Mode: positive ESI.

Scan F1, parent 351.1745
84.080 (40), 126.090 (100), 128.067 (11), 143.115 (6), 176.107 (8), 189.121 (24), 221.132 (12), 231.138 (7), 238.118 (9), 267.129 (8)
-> Mass differences fit C6H10O5 to 189.121. Fragments with one fitting formula: 84.080 C5H10N+. Commonly read as 84.080 (lysine or pipecolate immonium), though other structures fit. tR 5.9 min.

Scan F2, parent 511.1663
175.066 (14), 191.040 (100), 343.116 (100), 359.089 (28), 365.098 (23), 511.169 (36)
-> Tentative formulas, best first: C24H28N2NaO9+ 0.12. tR 5.9 min.

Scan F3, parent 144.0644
55.055 (17, C4H7+), 58.064 (40, C3H8N+), 60.080 (26, C3H10N+), 67.052 (27, C5H7+), 70.065 (51, C4H8N+), 71.049 (19, C4H7O+), 71.067 (21), 84.079 (100), 85.069 (23), 85.084 (39)
-> C6H10NO3+; most likely C6H9NO3 as [M+H]+. No structure assigned. tR 5.9 min.
Candidates for C6H9NO3 [M+H]+, with the chance of each: Trimethadione, CN1C(=O)OC(C)(C)C1=O (0.18); 4,6,10-trioxa-1-azatricyclo[3.3.1.13,7]decane, C1C2OC3CN1CC(O2)O3 (0.05); something else (0.77)

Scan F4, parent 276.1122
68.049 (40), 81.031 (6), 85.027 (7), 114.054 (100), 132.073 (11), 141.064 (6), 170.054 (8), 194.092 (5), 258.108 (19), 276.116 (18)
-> Tentative formulas, best first: C14H15FN3O2+ 0.29. tR 5.9 min.

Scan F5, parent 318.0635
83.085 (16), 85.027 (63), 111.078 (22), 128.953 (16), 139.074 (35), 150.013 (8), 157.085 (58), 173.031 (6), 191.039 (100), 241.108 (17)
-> Fragments with one fitting formula: 83.085 C6H11+. tR 5.9 min.

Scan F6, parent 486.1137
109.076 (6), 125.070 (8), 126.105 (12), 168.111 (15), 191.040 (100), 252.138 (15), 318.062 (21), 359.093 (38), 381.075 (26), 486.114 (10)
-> Tentative formulas, best first: C19H24N3O10S+ 0.09. tR 5.9 min.

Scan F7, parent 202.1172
67.053 (15, C5H7+), 69.069 (14, C5H9+), 70.064 (21, C4H8N+), 84.079 (100, C5H10N+), 85.063 (10), 86.095 (15, C5H12N+), 111.094 (13), 112.073 (50), 129.103 (11, C6H13N2O+), 138.053 (19, C7H8NO2+)
-> Tentative composition C8H16N3O3+. This spectrum alone may not be enough to confirm it. tR 5.9 min.
Candidates for C8H15N3O3 [M+H]+, with the chance of each: 2-Oxo-5-(3,3-dimethylguanidine-1-yl)pentanoic acid, CN(C)C(N)=NCCCC(=O)C(=O)O (0.20); 5-(3,3'-dimethylguanidino)-2-oxopentanoate, CN=C(NC)NCCCC(=O)C(=O)O (0.19); something else (0.61)

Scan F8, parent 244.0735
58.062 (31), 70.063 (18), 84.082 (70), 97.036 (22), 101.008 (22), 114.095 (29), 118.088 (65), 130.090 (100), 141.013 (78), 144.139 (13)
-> Fragments with one fitting formula: 84.082 C5H10N+, 70.063 C4H8N+. Commonly read as 84.082 (lysine or pipecolate immonium), 70.063 (proline immonium), though other structures fit. tR 6.0 min.

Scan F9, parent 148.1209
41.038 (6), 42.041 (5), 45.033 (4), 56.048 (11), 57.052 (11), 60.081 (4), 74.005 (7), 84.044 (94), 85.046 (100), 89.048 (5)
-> Unknown. tR 6.0 min.

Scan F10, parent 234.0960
56.048 (20, C3H6N+), 83.048 (38, C5H7O+), 97.028 (22, C5H5O2+), 111.042 (100, C6H7O2+), 112.037 (16), 155.071 (70, C8H11O3+), 173.080 (46, C8H13O4+), 188.093 (17), 216.127 (17), 217.114 (17)
-> Tentative composition C9H16NO6+. tR 6.0 min.

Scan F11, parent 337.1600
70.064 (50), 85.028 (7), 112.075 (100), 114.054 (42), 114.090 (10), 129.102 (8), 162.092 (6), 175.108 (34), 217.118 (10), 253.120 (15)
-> Mass differences fit C6H10O5 to 175.108. Fragments with one fitting formula: 70.064 C4H8N+. Commonly read as 70.064 (proline immonium), though other structures fit. Tentative formulas, best first: C13H25N2O8+ 0.13. tR 6.0 min.

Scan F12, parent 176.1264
43.017 (21, C2H3O+), 57.032 (57, C3H5O+), 58.063 (22), 70.065 (81, C4H8N+), 71.048 (43, C4H7O+), 71.067 (37), 85.065 (29, C5H9O+), 114.038 (31), 116.106 (100, C6H14NO+), 130.123 (47, C7H16NO+)
-> Tentative composition C8H18NO3+. tR 6.0 min.
Candidates, with the chance of each: Desosamine, CC(O)CC(C(O)C=O)N(C)C as [M+H]+ (0.10); (4-carboxy-3-hydroxybutyl)-trimethylazanium, C[N+](C)(C)CCC(O)CC(=O)O as [M]+ (0.07); beta-Desosamine, CC1CC(N(C)C)C(O)C(O)O1 as [M+H]+ (0.06); something else (0.77)

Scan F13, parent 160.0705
45.044 (73), 55.053 (48, C4H7+), 70.028 (100, C3H4NO+), 71.011 (48), 71.059 (38, C3H7N2+), 74.024 (43, C2H4NO2+), 97.037 (61), 99.008 (74, C4H3O3+), 101.034 (90, C3H5N2O2+), 116.038 (51)
-> Tentative composition C5H10N3O3+. tR 6.0 min.

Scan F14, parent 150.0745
41.038 (14, C3H5+), 43.017 (13, C2H3O+), 44.048 (9, C2H6N+), 68.049 (100, C4H6N+), 69.034 (46, C4H5O+), 70.065 (21, C4H8N+), 73.047 (9), 74.020 (6), 86.060 (26, C4H8NO+), 87.044 (16, C4H7O2+)
-> C5H12NO4+; most likely C5H11NO4 as [M+H]+. No structure assigned. tR 6.1 min.
Candidates for C5H11NO4 [M+H]+, with the chance of each: NC(CC(O)CO)C(=O)O (0.19); 5-aminocyclopentane-1,2,3,4-tetrol, NC1C(O)C(O)C(O)C1O (0.09); piperidine-2,3,4,5-tetrol, OC1CNC(O)C(O)C1O (0.08); something else (0.64)

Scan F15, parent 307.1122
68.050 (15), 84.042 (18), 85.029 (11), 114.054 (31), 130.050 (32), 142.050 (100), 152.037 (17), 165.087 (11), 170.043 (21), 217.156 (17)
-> Composition C14H20NaO6+; not identified further. This ion alone may not settle the call. Much of the strong signal is not assigned to this ion. tR 6.1 min.

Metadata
Preparation in this study: UPLC-QTOF-MS of vinegar, positive mode.
Study design: Metabolites in vinegar were profiled by UPLC-QTOF-MS.
Sample: method: positive mode UPLC-QTOF; run type: pooled QC
Title: Analysis of metabolites in vinegar using UPLC-Qtof-MS
